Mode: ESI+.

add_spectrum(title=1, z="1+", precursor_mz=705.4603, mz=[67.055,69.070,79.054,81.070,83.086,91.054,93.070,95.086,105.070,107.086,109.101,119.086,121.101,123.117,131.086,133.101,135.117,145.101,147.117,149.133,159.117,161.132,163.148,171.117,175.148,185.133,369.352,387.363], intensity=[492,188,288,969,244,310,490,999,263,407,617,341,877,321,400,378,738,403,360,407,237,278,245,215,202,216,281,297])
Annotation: By mass alone: 171.117 C13H15+, 163.148 C12H19+, 161.132 C12H17+, 159.117 C12H15+, 149.133 C11H17+, 147.117 C11H15+, 145.101 C11H13+, 135.117 C10H15+, 131.086 C10H11+, 123.117 C9H15+, 121.101 C9H13+, 119.086 C9H11+, 109.101 C8H13+, 107.086 C8H11+, 105.070 C8H9+, 95.086 C7H11+, 93.070 C7H9+, 91.054 C7H7+, 83.086 C6H11+, 81.070 C6H9+, 79.054 C6H7+, 69.070 C5H9+, 67.055 C5H7+. Often a marker: 91.054 (benzyl or tropylium); isomers are possible. Eluted at 3.2 min.

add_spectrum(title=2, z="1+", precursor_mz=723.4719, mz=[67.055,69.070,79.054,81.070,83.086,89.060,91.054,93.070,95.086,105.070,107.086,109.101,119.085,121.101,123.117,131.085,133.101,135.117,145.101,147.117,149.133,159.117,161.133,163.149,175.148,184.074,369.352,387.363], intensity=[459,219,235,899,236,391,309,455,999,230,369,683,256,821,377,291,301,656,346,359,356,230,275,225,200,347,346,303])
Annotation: By mass alone: 163.149 C12H19+, 161.133 C12H17+, 159.117 C12H15+, 149.133 C11H17+, 147.117 C11H15+, 145.101 C11H13+, 135.117 C10H15+, 131.085 C10H11+, 123.117 C9H15+, 121.101 C9H13+, 119.085 C9H11+, 109.101 C8H13+, 107.086 C8H11+, 105.070 C8H9+, 95.086 C7H11+, 93.070 C7H9+, 91.054 C7H7+, 89.060 C4H9O2+, 83.086 C6H11+, 81.070 C6H9+, 79.054 C6H7+, 69.070 C5H9+, 67.055 C5H7+. Often a marker: 91.054 (benzyl or tropylium), 89.060 (polyethylene glycol unit); isomers are possible. Eluted at 3.2 min.

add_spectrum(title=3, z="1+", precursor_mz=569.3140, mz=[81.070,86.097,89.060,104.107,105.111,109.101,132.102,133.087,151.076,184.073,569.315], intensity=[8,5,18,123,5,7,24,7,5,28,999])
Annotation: Ion formula C24H50NaO13+; adduct and structure open. Another ion of the same compound would help confirm this. Eluted at 3.2 min.

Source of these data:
Source given for the study: environmental samples
MS platform: Q Exactive
Preparation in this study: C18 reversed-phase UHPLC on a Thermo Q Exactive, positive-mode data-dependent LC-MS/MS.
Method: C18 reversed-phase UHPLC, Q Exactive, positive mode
Dataset: EMP 500 Metabolomics
Tags: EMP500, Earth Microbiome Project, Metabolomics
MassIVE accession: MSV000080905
